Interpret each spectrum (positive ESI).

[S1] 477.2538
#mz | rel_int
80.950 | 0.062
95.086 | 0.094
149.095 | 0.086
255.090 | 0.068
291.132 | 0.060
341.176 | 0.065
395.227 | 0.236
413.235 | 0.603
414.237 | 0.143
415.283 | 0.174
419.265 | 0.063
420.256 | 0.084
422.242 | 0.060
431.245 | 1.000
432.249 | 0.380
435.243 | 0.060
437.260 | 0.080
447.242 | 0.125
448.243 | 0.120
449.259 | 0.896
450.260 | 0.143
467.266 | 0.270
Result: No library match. Formula: undetermined. Neutral losses: CO to 449.259, CH2O to 447.242, CH2O2 + H2O to 413.235. By mass alone: 95.086 C7H11+. RT 6.3 min.

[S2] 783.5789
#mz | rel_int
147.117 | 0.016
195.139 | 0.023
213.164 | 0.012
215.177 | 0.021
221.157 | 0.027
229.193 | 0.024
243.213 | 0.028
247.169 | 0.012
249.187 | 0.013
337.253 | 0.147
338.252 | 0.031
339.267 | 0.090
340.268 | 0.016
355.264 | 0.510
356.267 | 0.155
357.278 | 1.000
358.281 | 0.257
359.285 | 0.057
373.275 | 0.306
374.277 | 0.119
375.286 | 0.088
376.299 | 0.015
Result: Tentatively CC(CCC(=O)O)C1CCC2C3C(O)CC4CC(OC(=O)CCC(C)C5CCC6C7C(O)CC8CC(O)CCC8(C)C7CC(O)C56C)CCC4(C)C3CCC12C or a related isomer (C48H78O8, [M+H]+). RT 6.3 min.
Peak formulas, by exact mass: 337.253 C24H33O+; 339.267 C24H35O+; 355.264 C24H35O2+; 357.278 C24H37O2+; 373.275 C24H37O3+
Candidates for C48H78O8 [M+H]+, with the chance of each: CC(CCC(=O)O)C1CCC2C3C(O)CC4CC(OC(=O)CCC(C)C5CCC6C7C(O)CC8CC(O)CCC8(C)C7CC(O)C56C)CCC4(C)C3CCC12C, p=38%; CC(CCC(=O)OC1CCC2(C)C(C1)CC(O)C1C2CC(O)C2(C)C(C(C)CCC(=O)O)CCC12)C1CCC2C3CCC4CC(O)CCC4(C)C3CC(O)C12C, p=10%; CC(CCC(=O)OC1CCC2(C)C(C1)CC(O)C1C2CC(O)C2(C)C(C(C)CCC(=O)O)CCC12)C1CCC2C3C(O)CC4CC(O)CCC4(C)C3CCC12C, p=7%; other, p=45%

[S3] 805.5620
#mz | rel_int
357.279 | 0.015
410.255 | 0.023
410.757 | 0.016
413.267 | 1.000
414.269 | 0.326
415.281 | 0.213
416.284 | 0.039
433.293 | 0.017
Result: Tentatively CC(CCC(=O)O)C1CCC2C3C(O)CC4CC(OC(=O)CCC(C)C5CCC6C7C(O)CC8CC(O)CCC8(C)C7CC(O)C56C)CCC4(C)C3CCC12C or a related isomer (C48H78O8, [M+Na]+). Another ion of the same compound would help confirm this. RT 6.3 min.
Peak formulas, by exact mass: 413.267 C24H38NaO4+; 415.281 C24H40NaO4+

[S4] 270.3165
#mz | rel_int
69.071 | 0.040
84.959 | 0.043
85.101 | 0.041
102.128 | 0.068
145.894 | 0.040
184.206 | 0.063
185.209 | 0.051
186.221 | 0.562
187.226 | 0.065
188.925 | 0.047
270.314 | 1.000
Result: Ion formula C18H40N+; adduct and structure open. Likely class: Organonitrogen compounds. A better scan would help confirm this. RT 6.4 min.
Peak formulas, by exact mass: 85.101 C6H13+; 102.128 C6H16N+; 184.206 C12H26N+; 186.221 C12H28N+; 270.314 C18H40N+ (precursor)

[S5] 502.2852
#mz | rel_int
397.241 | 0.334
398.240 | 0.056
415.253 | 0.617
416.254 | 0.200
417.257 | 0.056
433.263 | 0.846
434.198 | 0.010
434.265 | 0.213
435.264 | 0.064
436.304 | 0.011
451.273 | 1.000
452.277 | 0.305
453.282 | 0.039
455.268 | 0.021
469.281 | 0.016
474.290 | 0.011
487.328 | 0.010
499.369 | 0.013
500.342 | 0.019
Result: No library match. Tentative formulas, best first: C25H44NO7S+, score 0.11. RT 7.3 min.

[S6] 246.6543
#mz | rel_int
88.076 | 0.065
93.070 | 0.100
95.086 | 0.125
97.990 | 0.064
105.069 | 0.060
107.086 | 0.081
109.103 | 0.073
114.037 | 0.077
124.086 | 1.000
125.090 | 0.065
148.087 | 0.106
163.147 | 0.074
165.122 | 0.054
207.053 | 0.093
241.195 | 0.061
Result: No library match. Formula: undetermined. RT 7.3 min.

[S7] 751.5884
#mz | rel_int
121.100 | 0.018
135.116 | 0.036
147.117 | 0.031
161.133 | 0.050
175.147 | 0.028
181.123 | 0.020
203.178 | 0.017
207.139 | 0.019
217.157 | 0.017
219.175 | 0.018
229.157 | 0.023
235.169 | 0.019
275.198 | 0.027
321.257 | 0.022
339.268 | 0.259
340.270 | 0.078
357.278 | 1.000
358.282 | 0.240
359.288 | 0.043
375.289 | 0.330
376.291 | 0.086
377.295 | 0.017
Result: Tentatively CC(CCC(=O)O)C1CCC2C3CCC4CC(OC(=O)CCC(C)C5CCC6C7CCC8CC(O)CCC8(C)C7CC(O)C56C)CCC4(C)C3CCC12C or a related isomer (C48H78O6, [M+H]+). Likely class: Steroids and steroid derivatives. RT 7.5 min.
Peak formulas, by exact mass: 161.133 C12H17+; 339.268 C24H35O+; 357.278 C24H37O2+; 375.289 C24H39O3+
Candidates for C48H78O6 [M+H]+, with the chance of each: CC(CCC(=O)O)C1CCC2C3CCC4CC(OC(=O)CCC(C)C5CCC6C7CC(O)C8CC(O)CCC8(C)C7CCC56C)CCC4(C)C3CCC12C, p=12%; CC(CCC(=O)OC1CCC2(C)C(CCC3C2CC(O)C2(C)C(C(C)CCC(=O)O)CCC32)C1)C1CCC2C3CCC4CC(O)CCC4(C)C3CCC12C, p=9%; CC(CCC(=O)O)C1CCC2C3CCC4CC(OC(=O)CCC(C)C5CCC6C7CCC8CC(O)CCC8(C)C7CC(O)C56C)CCC4(C)C3CCC12C, p=8%; CC(CCC(=O)OC1CCC2(C)C(C1)CC(O)C1C2CCC2(C)C(C(C)CCC(=O)O)CCC12)C1CCC2C3CCC4CC(O)CCC4(C)C3CCC12C (in silico), p=6%; CC(CCC(=O)O)C1CCC2C3CCC4CC(OC(=O)CCC(C)C5CCC6C7C(O)CC8CC(O)CCC8(C)C7CCC56C)CCC4(C)C3CCC12C, p=5%; other, p=60%

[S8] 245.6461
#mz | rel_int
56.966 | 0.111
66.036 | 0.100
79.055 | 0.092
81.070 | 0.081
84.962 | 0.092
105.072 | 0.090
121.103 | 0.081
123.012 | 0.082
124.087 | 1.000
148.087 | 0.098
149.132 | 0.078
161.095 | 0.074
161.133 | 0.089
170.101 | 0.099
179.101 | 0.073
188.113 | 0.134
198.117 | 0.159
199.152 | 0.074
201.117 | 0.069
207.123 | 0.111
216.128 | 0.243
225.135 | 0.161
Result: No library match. Formula: undetermined. RT 7.5 min.

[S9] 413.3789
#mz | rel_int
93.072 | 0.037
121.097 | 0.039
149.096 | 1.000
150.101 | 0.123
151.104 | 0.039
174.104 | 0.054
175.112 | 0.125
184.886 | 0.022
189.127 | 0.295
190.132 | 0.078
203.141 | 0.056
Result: Tentatively alpha-Tocopherol, Cc1c(C)c2c(c(C)c1O)CCC(C)(CCCC(C)CCCC(C)CCCC(C)C)O2 or a related isomer (C29H50O2, [M+H-H2O]+). Likely class: Prenol lipids. RT 8.3 min.
Peak formulas, by exact mass: 149.096 C10H13O+; 175.112 C12H15O+; 189.127 C13H17O+
Candidates, with the chance of each: alpha-Tocopherol, Cc1c(C)c2c(c(C)c1O)CCC(C)(CCCC(C)CCCC(C)CCCC(C)C)O2 as [M+H-H2O]+, p=60%; 2,5,7,8-tetramethyl-2-(4,8,12-trimethyltridecyl)chromene, Cc1cc(C)c2c(c1C)OC(C)(CCCC(C)CCCC(C)CCCC(C)C)C=C2 as [M+H]+ (in silico), p=4%; 2-hexadecyl-2,5,7,8-tetramethyl-3,4-dihydrochromen-6-ol, CCCCCCCCCCCCCCCCC1(C)CCc2c(C)c(O)c(C)c(C)c2O1 as [M+H-H2O]+, p=3%; Cc1cc(C)c2c(c1C)OC(C)(CCCC(C)CCCC(C)CCCC(C)C)C(O)C2 as [M+H-H2O]+, p=3%; Cc1c(C)c2c(c(C)c1O)CC(C)(CCCC(C)CCCC(C)CCCC(C)C)OC2 as [M+H-H2O]+, p=3%; other, p=27%

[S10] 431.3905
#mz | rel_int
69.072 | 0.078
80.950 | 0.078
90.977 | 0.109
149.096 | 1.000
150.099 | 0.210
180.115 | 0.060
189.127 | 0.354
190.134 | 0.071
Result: Tentatively alpha-Tocopherol, Cc1c(C)c2c(c(C)c1O)CCC(C)(CCCC(C)CCCC(C)CCCC(C)C)O2 or a related isomer (C29H50O2, [M+H]+). Likely class: Prenol lipids. RT 8.3 min.
Peak formulas, by exact mass: 149.096 C10H13O+; 189.127 C13H17O+
Candidates for C29H50O2 [M+H]+, with the chance of each: Cc1c(C)c2c(c(C)c1O)CC(C)(CCCC(C)CCCC(C)CCCC(C)C)OC2, p=7%; alpha-Tocopherol, Cc1c(C)c2c(c(C)c1O)CCC(C)(CCCC(C)CCCC(C)CCCC(C)C)O2, p=6%; Cc1cc(C)c2c(c1C)OC(C)(CCCC(C)CCCC(C)CCCC(C)C)C(O)C2, p=4%; Cc1cc(C)c2c(c1C)OC(C)(CCCC(C)CCCC(C)CCCC(C)CO)CC2 (in silico), p=3%; other, p=80%

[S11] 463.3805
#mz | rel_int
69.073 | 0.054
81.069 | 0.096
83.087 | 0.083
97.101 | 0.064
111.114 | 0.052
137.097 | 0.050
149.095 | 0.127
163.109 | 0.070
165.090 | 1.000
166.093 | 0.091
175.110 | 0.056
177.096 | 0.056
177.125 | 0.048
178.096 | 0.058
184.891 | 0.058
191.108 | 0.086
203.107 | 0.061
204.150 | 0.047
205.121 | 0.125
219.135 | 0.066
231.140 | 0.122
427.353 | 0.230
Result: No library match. Tentative formulas, best first: C29H51O4+, score 0.14. By mass alone: 137.097 C9H13O+, 97.101 C7H13+. RT 8.7 min.

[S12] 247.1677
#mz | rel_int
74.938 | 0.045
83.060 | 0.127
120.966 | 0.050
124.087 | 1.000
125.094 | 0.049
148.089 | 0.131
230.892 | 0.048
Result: Ion formula probably C12H19N6+. RT 8.9 min.
Peak formulas, by exact mass: 83.060 C4H7N2+; 124.087 C6H10N3+

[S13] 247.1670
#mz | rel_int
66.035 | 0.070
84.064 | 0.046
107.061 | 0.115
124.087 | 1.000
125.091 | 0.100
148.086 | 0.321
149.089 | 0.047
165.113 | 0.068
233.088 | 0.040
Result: Ion formula probably C12H19N6+. A better scan would help confirm this. RT 9.4 min.
Peak formulas, by exact mass: 107.061 C6H7N2+; 124.087 C6H10N3+; 165.113 C8H13N4+

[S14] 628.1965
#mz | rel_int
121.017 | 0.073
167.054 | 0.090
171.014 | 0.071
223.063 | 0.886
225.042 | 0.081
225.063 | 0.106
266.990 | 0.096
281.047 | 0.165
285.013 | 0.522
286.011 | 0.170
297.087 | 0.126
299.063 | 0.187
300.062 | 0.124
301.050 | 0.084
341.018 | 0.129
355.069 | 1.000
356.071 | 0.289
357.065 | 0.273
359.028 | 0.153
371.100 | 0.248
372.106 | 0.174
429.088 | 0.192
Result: Likely siloxane background ion. RT 9.5 min.

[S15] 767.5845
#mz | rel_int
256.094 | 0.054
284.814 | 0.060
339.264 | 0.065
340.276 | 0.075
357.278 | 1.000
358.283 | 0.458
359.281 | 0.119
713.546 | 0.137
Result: Tentatively CC(CCC(=O)OC1CCC2(C)C(CCC3C2CC(O)C2(C)C(C(C)CCC(=O)O)CCC32)C1)C1CCC2C3CCC4CC(O)CCC4(C)C3CC(O)C12C or a related isomer (C48H78O7, [M+H]+). Likely class: Steroids and steroid derivatives. RT 9.6 min.
Peak formulas, by exact mass: 357.278 C24H37O2+
Candidates for C48H78O7 [M+H]+, with the chance of each: CC(CCC(=O)OC1CCC2(C)C(C1)CC(O)C1C2CCC2(C)C(C(C)CCC(=O)O)CCC12)C1CCC2C3C(O)CC4CC(O)CCC4(C)C3CCC12C, p=12%; CC(CCC(=O)OC1CCC2(C)C(CCC3C2CC(O)C2(C)C(C(C)CCC(=O)O)CCC32)C1)C1CCC2C3CCC4CC(O)CCC4(C)C3CC(O)C12C, p=8%; CC(CCC(=O)O)C1CCC2C3C(O)CC4CC(OC(=O)CCC(C)C5CCC6C7CCC8CC(O)CCC8(C)C7CC(O)C56C)CCC4(C)C3CCC12C, p=3%; CC(CCC(=O)OC1CCC2(C)C(C1)CC(O)C1C2CCC2(C)C(C(C)CCC(=O)O)CCC12)C1CCC2C3CC(O)C4CC(O)CCC4(C)C3CCC12C, p=3%; CC(CCC(=O)OC1CC2CC(O)CCC2(C)C2CCC3(C)C(C(C)CCC(=O)O)CCC3C12)C1CCC2C3C(O)CC4CC(O)CCC4(C)C3CCC12C, p=3%; other, p=71%

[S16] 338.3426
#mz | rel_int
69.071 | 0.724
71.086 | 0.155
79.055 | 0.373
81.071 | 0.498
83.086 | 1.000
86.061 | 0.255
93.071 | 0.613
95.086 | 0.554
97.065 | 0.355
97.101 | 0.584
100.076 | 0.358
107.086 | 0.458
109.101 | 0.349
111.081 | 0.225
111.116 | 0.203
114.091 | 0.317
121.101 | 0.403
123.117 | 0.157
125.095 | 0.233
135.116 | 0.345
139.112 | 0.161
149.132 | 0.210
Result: Tentatively the lipid FA 22:1 amide (C22H43NO, [M+H]+). RT 9.9 min.
Peak formulas, by exact mass: 69.071 C5H9+; 71.086 C5H11+; 79.055 C6H7+; 81.071 C6H9+; 83.086 C6H11+; 86.061 C4H8NO+; 93.071 C7H9+; 95.086 C7H11+; 97.065 C6H9O+; 97.101 C7H13+; 100.076 C5H10NO+; 107.086 C8H11+; 109.101 C8H13+; 111.081 C7H11O+; 111.116 C8H15+; 114.091 C6H12NO+; 121.101 C9H13+; 123.117 C9H15+; 125.095 C8H13O+; 135.116 C10H15+; 139.112 C9H15O+; 149.132 C11H17+

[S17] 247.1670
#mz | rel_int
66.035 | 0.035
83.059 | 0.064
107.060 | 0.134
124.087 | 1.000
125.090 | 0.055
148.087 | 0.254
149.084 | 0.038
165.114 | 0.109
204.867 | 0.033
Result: Ion formula probably C12H19N6+. RT 9.9 min.
Peak formulas, by exact mass: 107.060 C6H7N2+; 124.087 C6H10N3+; 148.087 C8H10N3+; 165.114 C8H13N4+

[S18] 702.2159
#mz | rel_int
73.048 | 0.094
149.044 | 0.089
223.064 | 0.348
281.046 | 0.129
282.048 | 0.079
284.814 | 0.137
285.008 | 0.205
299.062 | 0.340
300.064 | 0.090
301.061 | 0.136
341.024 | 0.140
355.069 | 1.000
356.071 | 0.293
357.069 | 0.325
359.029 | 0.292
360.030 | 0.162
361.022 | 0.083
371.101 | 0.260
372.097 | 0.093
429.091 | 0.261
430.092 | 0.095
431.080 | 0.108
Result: Likely siloxane background ion. RT 10.0 min.

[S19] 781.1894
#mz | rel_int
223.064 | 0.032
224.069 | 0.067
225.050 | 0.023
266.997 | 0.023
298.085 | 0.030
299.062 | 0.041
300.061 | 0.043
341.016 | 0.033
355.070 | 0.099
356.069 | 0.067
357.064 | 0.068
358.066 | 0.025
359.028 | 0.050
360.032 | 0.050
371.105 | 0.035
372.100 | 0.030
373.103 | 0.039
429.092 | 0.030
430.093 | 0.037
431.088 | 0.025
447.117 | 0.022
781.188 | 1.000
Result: Likely siloxane background ion. A better scan would help confirm this. RT 10.7 min.

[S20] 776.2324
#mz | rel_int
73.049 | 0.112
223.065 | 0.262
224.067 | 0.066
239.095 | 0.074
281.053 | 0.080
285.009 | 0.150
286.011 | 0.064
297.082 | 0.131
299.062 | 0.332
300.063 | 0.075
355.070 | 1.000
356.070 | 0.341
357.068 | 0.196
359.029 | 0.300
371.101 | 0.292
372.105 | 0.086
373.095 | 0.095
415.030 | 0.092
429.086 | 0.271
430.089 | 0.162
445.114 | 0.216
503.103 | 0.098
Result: Likely siloxane background ion. RT 10.7 min.

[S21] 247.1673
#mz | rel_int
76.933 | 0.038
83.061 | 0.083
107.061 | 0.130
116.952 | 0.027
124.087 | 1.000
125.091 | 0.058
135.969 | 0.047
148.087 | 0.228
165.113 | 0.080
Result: Ion formula probably C12H19N6+. RT 11.0 min.
Peak formulas, by exact mass: 83.061 C4H7N2+; 107.061 C6H7N2+; 124.087 C6H10N3+; 148.087 C8H10N3+; 165.113 C8H13N4+

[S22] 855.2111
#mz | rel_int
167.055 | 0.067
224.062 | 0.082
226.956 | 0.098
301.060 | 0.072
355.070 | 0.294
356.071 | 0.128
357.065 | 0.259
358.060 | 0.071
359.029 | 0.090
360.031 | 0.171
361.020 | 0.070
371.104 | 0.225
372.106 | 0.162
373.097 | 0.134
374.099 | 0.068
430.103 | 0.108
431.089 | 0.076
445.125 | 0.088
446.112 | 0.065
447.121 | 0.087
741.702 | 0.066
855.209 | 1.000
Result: Likely siloxane background ion. A better scan would help confirm this. RT 11.4 min.

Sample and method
Species: Homo sapiens
Instrument: maXis
Material: feces
Clinical group: Crohn's disease
Title: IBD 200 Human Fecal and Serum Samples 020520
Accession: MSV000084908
